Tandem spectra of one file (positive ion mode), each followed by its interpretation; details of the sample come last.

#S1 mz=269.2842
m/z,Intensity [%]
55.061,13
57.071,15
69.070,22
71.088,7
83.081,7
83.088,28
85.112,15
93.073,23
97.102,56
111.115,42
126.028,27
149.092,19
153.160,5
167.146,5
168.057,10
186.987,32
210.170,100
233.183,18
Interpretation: C18H37O+; most likely C18H36O as [M+H]+. No structure assigned. It comes off at 5.4 min.

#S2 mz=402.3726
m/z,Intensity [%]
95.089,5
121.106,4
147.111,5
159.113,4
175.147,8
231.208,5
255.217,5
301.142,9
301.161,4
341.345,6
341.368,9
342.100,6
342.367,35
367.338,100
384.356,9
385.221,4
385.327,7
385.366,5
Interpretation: Tentative composition C27H48NO+. This scan alone may not settle the call. It comes off at 5.4 min.

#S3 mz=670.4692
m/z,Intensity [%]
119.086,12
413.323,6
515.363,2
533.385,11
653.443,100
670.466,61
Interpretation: C40H64NO7+; most likely C40H60O7 as [M+NH4]+. No structure assigned. It comes off at 5.4 min.
Candidates for C40H60O7 [M+NH4]+, with the chance of each: CCCCCCCCCCCCCCCCCC(=O)OCC(O)C1OC(c2ccc(C)cc2)OC2COC(c3ccc(C)cc3)OC21: 0.30 | CCCCCCCCCCCCCCCCCC(=O)OCC(O)C1OC(c2ccc(C)c(C)c2)OC2COC(c3ccccc3)OC21 (in silico): 0.03 | CCCCCCCCCCCCCCCC(=O)OCC(O)C1OC(c2ccc(CC)cc2)OC2COC(c3ccc(CC)cc3)OC21 (in silico): 0.03 | not listed: 0.64
Assigned peaks: 670.466 = C40H64NO7+ (precursor) | 653.443 = C40H61O7+ loss of NH3 | 533.385 = C32H53O6+ | 119.086 = C9H11+

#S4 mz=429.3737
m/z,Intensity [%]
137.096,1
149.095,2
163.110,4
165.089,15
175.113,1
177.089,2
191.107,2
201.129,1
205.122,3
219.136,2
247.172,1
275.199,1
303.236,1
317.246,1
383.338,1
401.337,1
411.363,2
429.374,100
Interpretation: The ion is C29H49O2+. This scan alone may not settle the call. It comes off at 5.5 min.

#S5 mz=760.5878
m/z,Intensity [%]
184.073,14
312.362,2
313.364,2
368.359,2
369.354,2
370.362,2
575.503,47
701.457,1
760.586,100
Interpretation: Tentative composition C42H83NO8P+. It comes off at 5.5 min.
Assigned peaks: 760.586 = C42H83NO8P+ (precursor) | 575.503 = C37H67O4+ | 184.073 = C5H15NO4P+

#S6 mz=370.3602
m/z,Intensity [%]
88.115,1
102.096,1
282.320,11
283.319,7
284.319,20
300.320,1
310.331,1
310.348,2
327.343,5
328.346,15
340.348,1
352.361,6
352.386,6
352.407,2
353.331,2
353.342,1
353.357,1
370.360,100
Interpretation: Tentative composition C23H46NO2+. What was isolated is the M+2 isotope of that ion. It comes off at 5.6 min.

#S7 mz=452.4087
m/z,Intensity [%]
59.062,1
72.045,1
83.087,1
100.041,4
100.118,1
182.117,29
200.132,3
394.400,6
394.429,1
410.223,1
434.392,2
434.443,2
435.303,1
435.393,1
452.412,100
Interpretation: Candidate ion formulas, none certain: C28H54NO3+ 0.12. It comes off at 5.6 min.

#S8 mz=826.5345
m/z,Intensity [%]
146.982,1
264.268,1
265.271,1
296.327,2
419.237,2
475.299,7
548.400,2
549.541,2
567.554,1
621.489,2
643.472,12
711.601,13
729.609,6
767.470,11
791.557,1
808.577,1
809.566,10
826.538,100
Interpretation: The ion is C46H78NNaO8P+. This scan alone may not settle the call. It comes off at 5.6 min.

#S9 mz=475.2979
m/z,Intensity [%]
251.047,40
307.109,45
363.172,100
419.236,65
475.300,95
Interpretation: [M+H]+ of C28H43O4P; best candidate, uncertain: bis(2,4-ditert-butylphenyl) hydrogen phosphate, CC(C)(C)c1ccc(OP(=O)(O)Oc2ccc(C(C)(C)C)cc2C(C)(C)C)c(C(C)(C)C)c1. Class: Organic phosphoric acids and derivatives. It comes off at 5.7 min.
Candidates for C28H43O4P [M+H]+, with the chance of each: bis(2,4-ditert-butylphenyl) hydrogen phosphate, CC(C)(C)c1ccc(OP(=O)(O)Oc2ccc(C(C)(C)C)cc2C(C)(C)C)c(C(C)(C)C)c1: 0.59 | not listed: 0.41
Assigned peaks: 475.300 = C28H44O4P+ (precursor) | 419.236 = C24H36O4P+ loss of C4H8 | 363.172 = C20H28O4P+ | 307.109 = C16H20O4P+ | 251.047 = C12H12O4P+

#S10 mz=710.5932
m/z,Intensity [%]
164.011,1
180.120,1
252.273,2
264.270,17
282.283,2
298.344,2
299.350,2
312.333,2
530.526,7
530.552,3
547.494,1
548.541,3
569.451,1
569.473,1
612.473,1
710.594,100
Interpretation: The ion is C42H80NO7+. This scan alone may not settle the call. It comes off at 5.7 min.

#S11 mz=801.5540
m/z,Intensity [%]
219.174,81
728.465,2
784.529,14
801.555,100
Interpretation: [M+NH4]+ of C48H69N3O6; best candidate, uncertain: Irganox 3114, CC(C)(C)c1cc(Cn2c(=O)n(Cc3cc(C(C)(C)C)c(O)c(C(C)(C)C)c3)c(=O)n(Cc3cc(C(C)(C)C)c(O)c(C(C)(C)C)c3)c2=O)cc(C(C)(C)C)c1O. Class: Benzene and substituted derivatives. It comes off at 5.7 min.
Candidates for C48H69N3O6 [M+NH4]+, with the chance of each: Irganox 3114, CC(C)(C)c1cc(Cn2c(=O)n(Cc3cc(C(C)(C)C)c(O)c(C(C)(C)C)c3)c(=O)n(Cc3cc(C(C)(C)C)c(O)c(C(C)(C)C)c3)c2=O)cc(C(C)(C)C)c1O: 0.65 | not listed: 0.35
Assigned peaks: 801.555 = C48H73N4O6+ (precursor) | 784.529 = C48H70N3O6+ loss of NH3 | 219.174 = C15H23O+

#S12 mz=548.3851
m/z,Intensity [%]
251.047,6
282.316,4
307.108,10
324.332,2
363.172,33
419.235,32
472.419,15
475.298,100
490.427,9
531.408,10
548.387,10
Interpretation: Candidate ion formulas, none certain: C32H55NO4P+ 0.09. It comes off at 5.7 min.

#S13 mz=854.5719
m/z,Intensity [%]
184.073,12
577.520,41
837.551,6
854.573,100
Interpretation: Tentative composition C43H85NO13P+. It comes off at 5.7 min.
Assigned peaks: 854.573 = C43H85NO13P+ (precursor) | 837.551 = C43H82O13P+ loss of NH3 | 577.520 = C37H69O4+ | 184.073 = C5H15NO4P+

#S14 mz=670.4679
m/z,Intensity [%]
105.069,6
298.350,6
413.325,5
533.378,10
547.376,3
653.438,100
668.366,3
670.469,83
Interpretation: C40H64NO7+; most likely C40H60O7 as [M+NH4]+. No structure assigned. It comes off at 5.7 min.
Candidates for C40H60O7 [M+NH4]+, with the chance of each: CCCCCCCCCCCCCCCCCC(=O)OCC(O)C1OC(c2ccc(C)cc2)OC2COC(c3ccc(C)cc3)OC21: 0.30 | CCCCCCCCCCCCCCCCCC(=O)OCC(O)C1OC(c2ccc(C)c(C)c2)OC2COC(c3ccccc3)OC21 (in silico): 0.03 | CCCCCCCCCCCCCCCC(=O)OCC(O)C1OC(c2ccc(CC)cc2)OC2COC(c3ccc(CC)cc3)OC21 (in silico): 0.03 | not listed: 0.64
Assigned peaks: 670.469 = C40H64NO7+ (precursor) | 653.438 = C40H61O7+ loss of NH3 | 413.325 = C24H45O5+ | 105.069 = C8H9+

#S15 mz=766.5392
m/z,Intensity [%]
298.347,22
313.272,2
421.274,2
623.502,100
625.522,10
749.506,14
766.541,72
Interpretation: Probably PE 38:5, C43H76NO8P, as [M+H]+. It comes off at 5.8 min.
Assigned peaks: 766.541 = C43H77NO8P+ (precursor) | 749.506 = C43H74O8P+ loss of NH3 | 625.522 = C41H69O4+ | 298.347 = C20H44N+

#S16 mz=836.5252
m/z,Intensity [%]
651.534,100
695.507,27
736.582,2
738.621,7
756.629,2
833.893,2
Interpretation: Tentative composition C49H75NO8P+. It comes off at 5.8 min.
Assigned peaks: 695.507 = C47H67O4+ | 651.534 = C43H71O4+

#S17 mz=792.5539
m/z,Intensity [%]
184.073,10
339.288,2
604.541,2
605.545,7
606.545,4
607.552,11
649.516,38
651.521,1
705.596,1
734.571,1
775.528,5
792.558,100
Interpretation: Tentative composition C45H79NO8P+. It comes off at 5.8 min.
Assigned peaks: 792.558 = C45H79NO8P+ (precursor) | 775.528 = C45H76O8P+ loss of NH3 | 606.545 = C38H72NO4+ | 339.288 = C21H39O3+ | 184.073 = C5H15NO4P+

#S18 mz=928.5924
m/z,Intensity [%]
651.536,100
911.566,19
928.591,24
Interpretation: A weak lead: PI 40:6, C49H83O13P, [M+NH4]+. It comes off at 5.9 min.
Assigned peaks: 928.591 = C49H87NO13P+ (precursor) | 911.566 = C49H84O13P+ loss of NH3

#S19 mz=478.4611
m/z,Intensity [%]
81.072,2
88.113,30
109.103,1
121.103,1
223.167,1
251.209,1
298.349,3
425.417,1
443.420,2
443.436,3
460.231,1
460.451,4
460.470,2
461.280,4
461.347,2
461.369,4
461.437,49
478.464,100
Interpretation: Candidate ion formulas, none certain: C31H60NO2+ 0.95. Under C31H60NO2+: peaks explained: 461.437 C31H57O2+, 460.451 C31H58NO+, 88.113 C5H14N+. It comes off at 5.9 min.

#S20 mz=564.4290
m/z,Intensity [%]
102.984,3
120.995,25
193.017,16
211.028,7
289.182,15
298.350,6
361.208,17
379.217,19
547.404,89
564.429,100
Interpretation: [M+NH4]+ of C30H58O6S; a weak lead is Propanoic acid, 3,3'-sulfonylbis-, didodecyl ester, CCCCCCCCCCCCOC(=O)CCS(=O)(=O)CCC(=O)OCCCCCCCCCCCC or something close to it. It comes off at 5.9 min.
Candidates for C30H58O6S [M+NH4]+, with the chance of each: Propanoic acid, 3,3'-sulfonylbis-, didodecyl ester, CCCCCCCCCCCCOC(=O)CCS(=O)(=O)CCC(=O)OCCCCCCCCCCCC: 0.61 | not listed: 0.39
Assigned peaks: 564.429 = C30H62NO6S+ (precursor) | 547.404 = C30H59O6S+ loss of NH3 | 379.217 = C18H35O6S+ | 289.182 = C15H29O3S+ | 211.028 = C6H11O6S+ | 193.017 = C6H9O5S+ | 120.995 = C3H5O3S+

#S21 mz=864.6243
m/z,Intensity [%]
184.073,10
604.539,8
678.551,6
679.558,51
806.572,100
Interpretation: A weak lead: Hex2Cer 34:1;O2, C46H87NO13, [M+H]+. What was isolated is the M+2 isotope of that ion. It comes off at 5.9 min.

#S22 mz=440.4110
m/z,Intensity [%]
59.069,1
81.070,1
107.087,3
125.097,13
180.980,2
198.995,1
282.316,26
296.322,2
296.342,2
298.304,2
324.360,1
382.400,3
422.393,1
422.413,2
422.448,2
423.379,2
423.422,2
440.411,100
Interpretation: Tentative composition C27H54NO3+. It comes off at 5.9 min.
Candidates for C27H53NO3 [M+H]+, with the chance of each: 9-(octadecylamino)-9-oxononanoic acid, CCCCCCCCCCCCCCCCCCNC(=O)CCCCCCCC(=O)O: 0.42 | not listed: 0.58
Assigned peaks: 440.411 = C27H54NO3+ (precursor) | 282.316 = C19H40N+ | 81.070 = C6H9+

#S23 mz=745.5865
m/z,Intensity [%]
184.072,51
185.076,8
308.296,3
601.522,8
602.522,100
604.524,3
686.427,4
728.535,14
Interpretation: Tentative composition C41H82N2O7P+. It comes off at 6.0 min.

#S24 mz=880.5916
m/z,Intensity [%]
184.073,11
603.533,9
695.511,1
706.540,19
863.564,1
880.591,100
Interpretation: Tentative composition C45H87NO13P+. This scan alone may not settle the call. It comes off at 6.0 min.
Assigned peaks: 880.591 = C45H87NO13P+ (precursor) | 863.564 = C45H84O13P+ loss of NH3 | 706.540 = C38H77NO8P+ | 603.533 = C39H71O4+ | 184.073 = C5H15NO4P+

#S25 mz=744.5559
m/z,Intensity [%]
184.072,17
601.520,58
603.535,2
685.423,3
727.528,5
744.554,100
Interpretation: Tentative composition C41H79NO8P+. Class: Glycerophospholipids. It comes off at 6.0 min.
Assigned peaks: 744.554 = C41H79NO8P+ (precursor) | 727.528 = C41H76O8P+ loss of NH3 | 601.520 = C39H69O4+ | 184.072 = C5H15NO4P+

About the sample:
Source: Mus musculus
Study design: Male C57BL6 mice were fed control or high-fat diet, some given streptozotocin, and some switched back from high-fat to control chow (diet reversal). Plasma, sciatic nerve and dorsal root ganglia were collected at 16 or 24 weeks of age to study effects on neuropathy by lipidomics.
Strain: C57BL/6
Time: 24 weeks of age
Treatment: high-fat diet, diet reversed to control
Material: sciatic nerve
Data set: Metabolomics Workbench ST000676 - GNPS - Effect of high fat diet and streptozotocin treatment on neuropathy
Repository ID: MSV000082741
